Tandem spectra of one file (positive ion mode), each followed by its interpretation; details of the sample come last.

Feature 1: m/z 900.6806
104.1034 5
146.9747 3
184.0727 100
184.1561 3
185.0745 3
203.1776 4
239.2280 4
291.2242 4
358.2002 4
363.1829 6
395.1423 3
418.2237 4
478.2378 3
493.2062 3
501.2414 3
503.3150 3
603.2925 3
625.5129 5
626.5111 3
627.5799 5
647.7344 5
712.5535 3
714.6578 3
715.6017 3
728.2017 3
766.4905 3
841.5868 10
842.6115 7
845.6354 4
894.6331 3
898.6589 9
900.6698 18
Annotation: A weak lead: PC O-46:8, C54H94NO7P, [M+H]+. (p = 0.58). Observed at 9.5 min.

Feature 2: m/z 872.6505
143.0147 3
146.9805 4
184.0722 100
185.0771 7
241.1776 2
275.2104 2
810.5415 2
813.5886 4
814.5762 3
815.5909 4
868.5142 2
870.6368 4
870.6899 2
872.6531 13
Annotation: A weak lead: PC O-44:8, C52H90NO7P, [M+H]+. A better scan would help confirm this. (p = 0.67). Observed at 9.7 min.

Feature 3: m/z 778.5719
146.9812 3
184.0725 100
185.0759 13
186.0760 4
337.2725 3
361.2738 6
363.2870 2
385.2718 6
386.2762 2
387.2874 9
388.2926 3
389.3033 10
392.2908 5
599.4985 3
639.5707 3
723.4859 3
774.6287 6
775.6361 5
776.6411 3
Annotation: C45H81NO7P+; most likely C45H80NO7P as [M+H]+. No structure assigned. (p = 0.74). Observed at 9.6 min.
Peaks:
389.3033 C25H41O3+
387.2874 C25H39O3+
385.2718 C25H37O3+

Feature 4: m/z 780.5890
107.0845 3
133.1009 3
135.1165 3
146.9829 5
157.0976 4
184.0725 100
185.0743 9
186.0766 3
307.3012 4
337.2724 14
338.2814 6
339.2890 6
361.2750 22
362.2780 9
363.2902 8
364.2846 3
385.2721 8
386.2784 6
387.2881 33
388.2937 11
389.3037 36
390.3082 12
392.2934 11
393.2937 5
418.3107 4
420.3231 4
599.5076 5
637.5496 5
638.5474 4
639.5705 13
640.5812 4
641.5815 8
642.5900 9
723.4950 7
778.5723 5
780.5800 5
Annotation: Best ion formula, uncertain: C45H83NO7P+. Class: Glycerophospholipids. (p = 0.89). Observed at 9.6 min.
Peaks:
780.5800 C45H83NO7P+ (precursor)
641.5815 C43H77O3+
639.5705 C43H75O3+
392.2934 C27H38NO+
389.3037 C25H41O3+
387.2881 C25H39O3+
386.2784 C21H41NO3P+
385.2721 C25H37O3+
361.2750 C26H35N+•
339.2890 C21H39O3+
337.2724 C21H37O3+
146.9829 C4H4O4P+

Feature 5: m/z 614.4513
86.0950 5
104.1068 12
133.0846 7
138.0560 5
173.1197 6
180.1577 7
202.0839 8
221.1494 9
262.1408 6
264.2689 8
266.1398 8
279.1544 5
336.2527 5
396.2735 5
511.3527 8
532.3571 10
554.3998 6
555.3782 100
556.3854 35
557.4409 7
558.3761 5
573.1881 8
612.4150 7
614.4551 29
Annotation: Best ion formula, uncertain: C32H66NNaO6P+. Observed at 9.5 min.

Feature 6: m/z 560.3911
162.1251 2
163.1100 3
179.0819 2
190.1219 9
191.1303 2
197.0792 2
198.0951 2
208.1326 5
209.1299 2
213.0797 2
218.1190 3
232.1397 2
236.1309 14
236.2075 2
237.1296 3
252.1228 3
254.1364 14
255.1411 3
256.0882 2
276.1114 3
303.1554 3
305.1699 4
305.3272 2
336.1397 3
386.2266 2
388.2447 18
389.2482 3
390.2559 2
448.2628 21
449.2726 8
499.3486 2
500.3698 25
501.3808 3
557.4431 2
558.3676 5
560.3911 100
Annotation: C31H55NNaO6+; most likely C31H55NO6 as [M+Na]+. No structure assigned. (p = 0.81). Observed at 9.7 min.
Peaks:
560.3911 C31H55NNaO6+ (precursor)
501.3808 C31H51NO4+•
449.2726 C23H40NNaO6+•
448.2628 C23H39NNaO6+
388.2447 C21H35NNaO4+
386.2266 C21H33NNaO4+
336.1397 C15H23NNaO6+
305.1699 C16H26NaO4+
303.1554 C16H24NaO4+
254.1364 C13H20NO4+
252.1228 C13H18NO4+
208.1326 C12H18NO2+
197.0792 C10H13O4+
190.1219 C12H16NO+
163.1100 C11H15O+
162.1251 C9H17NNa+

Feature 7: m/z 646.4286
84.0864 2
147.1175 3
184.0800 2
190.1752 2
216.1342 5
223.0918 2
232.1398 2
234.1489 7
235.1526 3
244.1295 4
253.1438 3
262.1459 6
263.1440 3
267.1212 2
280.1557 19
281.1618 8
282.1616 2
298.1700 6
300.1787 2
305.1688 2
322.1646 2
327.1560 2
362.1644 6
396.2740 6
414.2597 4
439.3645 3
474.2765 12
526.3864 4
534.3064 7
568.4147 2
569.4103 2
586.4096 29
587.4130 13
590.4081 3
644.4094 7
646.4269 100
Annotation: Best ion formula, uncertain: C35H61NNaO8+. (p = 0.69). Observed at 9.7 min.
Peaks:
646.4269 C35H61NNaO8+ (precursor)
586.4096 C35H56NO6+ (loss of H5NaO2)
526.3864 C33H52NO4+
414.2597 C23H37NNaO4+
396.2740 C22H38NO5+
322.1646 C17H24NO5+
300.1787 C15H26NO5+
298.1700 C23H22+•
267.1212 C14H19O5+
244.1295 C13H19NNaO2+
223.0918 C10H16NaO4+
216.1342 C12H19NNaO+

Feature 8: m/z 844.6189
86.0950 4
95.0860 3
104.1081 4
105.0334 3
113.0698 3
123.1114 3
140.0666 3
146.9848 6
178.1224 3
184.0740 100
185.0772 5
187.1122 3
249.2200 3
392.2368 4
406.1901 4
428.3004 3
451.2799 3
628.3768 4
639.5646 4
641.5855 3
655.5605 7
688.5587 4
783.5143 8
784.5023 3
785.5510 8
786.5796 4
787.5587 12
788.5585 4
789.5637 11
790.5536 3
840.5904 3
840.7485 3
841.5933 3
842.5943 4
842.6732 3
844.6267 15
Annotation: Best ion formula, uncertain: C48H88NNaO7P+. (p = 0.52). Observed at 9.9 min.
Peaks:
789.5637 C44H81NNaO7P+•
787.5587 C45H81NaO7P+ (loss of C3H7N)
86.0950 C5H12N+

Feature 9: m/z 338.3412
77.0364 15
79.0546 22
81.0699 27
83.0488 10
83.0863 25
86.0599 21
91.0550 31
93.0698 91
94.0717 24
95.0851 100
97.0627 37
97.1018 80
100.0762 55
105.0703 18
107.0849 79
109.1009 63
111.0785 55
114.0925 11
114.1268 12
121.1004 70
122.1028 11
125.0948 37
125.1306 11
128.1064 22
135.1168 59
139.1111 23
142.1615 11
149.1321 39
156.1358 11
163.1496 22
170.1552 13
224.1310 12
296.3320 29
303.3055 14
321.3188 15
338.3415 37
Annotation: A weak lead: FA 22:1 amide, C22H43NO, [M+H]+. (p = 0.51). Observed at 9.9 min.
Peaks:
338.3415 C22H44NO+ (precursor)
149.1321 C11H17+
139.1111 C9H15O+
135.1168 C10H15+
128.1064 C7H14NO+
125.0948 C8H13O+
121.1004 C9H13+
114.1268 C7H16N+
109.1009 C8H13+
107.0849 C8H11+
95.0851 C7H11+
93.0698 C7H9+
86.0599 C4H8NO+
83.0488 C5H7O+
81.0699 C6H9+
79.0546 C6H7+

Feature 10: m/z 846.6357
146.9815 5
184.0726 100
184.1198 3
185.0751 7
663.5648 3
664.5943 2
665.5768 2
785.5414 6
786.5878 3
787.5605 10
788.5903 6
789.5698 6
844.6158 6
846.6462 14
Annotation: A weak lead: PC O-42:7, C50H88NO7P, [M+H]+. A better scan would help confirm this. (p = 0.67). Observed at 9.8 min.
Peaks:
788.5903 C47H83NO6P+ (loss of C3H6O)
787.5605 C47H80O7P+ (loss of C3H9N)

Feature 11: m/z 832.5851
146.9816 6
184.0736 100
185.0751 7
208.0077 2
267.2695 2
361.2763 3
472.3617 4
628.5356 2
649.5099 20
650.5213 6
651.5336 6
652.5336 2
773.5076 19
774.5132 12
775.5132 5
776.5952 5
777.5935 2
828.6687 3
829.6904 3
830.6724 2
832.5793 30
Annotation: Best ion formula, uncertain: C46H84NNaO8P+. Observed at 9.4 min.

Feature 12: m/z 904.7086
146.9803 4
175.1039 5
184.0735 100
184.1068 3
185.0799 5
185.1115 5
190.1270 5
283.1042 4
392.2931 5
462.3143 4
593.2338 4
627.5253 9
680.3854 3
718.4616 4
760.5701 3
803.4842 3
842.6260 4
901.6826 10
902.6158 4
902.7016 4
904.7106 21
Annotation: Best ion formula, uncertain: C54H99NO7P+. A better scan would help confirm this. Observed at 10.0 min.

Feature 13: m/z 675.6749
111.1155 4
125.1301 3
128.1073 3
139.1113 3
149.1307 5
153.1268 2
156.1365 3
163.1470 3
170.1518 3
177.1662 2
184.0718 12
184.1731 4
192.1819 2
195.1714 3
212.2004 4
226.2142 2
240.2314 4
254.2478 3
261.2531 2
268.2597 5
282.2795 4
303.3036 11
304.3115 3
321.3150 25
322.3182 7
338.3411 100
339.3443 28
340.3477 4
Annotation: Ion formula C44H87N2O2+; adduct and structure open. A better scan would help confirm this. (p = 0.95). Observed at 9.8 min.
Peaks:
338.3411 C22H44NO+
303.3036 C22H39+
212.2004 C13H26NO+
149.1307 C11H17+

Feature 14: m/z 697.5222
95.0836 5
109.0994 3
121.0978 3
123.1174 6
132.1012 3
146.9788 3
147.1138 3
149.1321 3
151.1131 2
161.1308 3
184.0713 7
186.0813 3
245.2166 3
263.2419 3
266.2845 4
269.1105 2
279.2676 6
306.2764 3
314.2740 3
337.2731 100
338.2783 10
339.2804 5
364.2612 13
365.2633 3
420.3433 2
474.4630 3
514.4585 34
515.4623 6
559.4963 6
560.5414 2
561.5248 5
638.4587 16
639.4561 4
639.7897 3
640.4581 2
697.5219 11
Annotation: Ion formula C37H75N2NaO6P+; adduct and structure open. (p = 0.92). Observed at 10.0 min.
Peaks:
697.5219 C37H75N2NaO6P+ (precursor)
364.2612 C25H34NO+
279.2676 C19H35O+

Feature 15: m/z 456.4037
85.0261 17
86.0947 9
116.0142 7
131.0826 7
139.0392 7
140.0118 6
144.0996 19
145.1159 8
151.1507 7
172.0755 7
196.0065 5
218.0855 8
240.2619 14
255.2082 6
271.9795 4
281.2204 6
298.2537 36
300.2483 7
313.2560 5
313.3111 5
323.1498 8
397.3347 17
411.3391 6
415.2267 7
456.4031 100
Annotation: Best ion formula, uncertain: C27H54NO4+. Observed at 9.5 min.

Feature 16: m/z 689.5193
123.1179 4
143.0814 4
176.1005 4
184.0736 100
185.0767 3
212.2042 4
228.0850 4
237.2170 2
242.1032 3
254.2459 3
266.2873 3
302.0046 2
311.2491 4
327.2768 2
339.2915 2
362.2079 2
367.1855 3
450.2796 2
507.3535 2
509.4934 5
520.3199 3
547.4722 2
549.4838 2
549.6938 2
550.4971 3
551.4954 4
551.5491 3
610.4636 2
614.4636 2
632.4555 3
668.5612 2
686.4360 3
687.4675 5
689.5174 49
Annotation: Best ion formula, uncertain: C37H74N2O7P+. A better scan would help confirm this. Observed at 9.9 min.

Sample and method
Source: Homo sapiens
MS platform: maXis
Material: sputum
Method: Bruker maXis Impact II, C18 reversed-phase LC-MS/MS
Extract: ethyl acetate and methanol
Clinical group: cystic fibrosis
Project: Longitudinal CF Sputum Samples
